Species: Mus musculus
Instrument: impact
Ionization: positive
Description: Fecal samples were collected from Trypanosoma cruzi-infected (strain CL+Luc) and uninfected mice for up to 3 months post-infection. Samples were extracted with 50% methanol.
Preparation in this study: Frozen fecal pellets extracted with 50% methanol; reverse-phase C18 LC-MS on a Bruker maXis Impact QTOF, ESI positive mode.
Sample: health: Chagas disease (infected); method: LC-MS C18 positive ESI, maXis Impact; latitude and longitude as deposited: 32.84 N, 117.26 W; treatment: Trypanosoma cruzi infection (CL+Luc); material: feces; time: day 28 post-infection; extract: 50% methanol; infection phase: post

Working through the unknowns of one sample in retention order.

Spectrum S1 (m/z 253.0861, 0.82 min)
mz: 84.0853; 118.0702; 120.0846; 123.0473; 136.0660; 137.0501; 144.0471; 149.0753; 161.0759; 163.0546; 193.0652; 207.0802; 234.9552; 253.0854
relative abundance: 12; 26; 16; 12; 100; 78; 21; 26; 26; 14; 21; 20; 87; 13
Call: Precursor loses CH2O2 to 207.0802, C2H4O2 to 193.0652.

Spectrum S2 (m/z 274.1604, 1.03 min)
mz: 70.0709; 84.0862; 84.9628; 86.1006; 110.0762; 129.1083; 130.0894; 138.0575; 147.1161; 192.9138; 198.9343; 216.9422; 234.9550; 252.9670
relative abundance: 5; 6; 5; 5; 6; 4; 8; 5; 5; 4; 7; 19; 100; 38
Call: Likely inorganic or metal-containing ion. A better scan would help confirm this.

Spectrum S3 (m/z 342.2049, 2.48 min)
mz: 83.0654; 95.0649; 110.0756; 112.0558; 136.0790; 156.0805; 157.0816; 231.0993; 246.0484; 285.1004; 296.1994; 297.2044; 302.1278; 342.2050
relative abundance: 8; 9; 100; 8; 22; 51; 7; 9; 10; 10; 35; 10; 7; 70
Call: Best ion formula, uncertain: C16H28N3O5+. This ion alone may not settle the call.
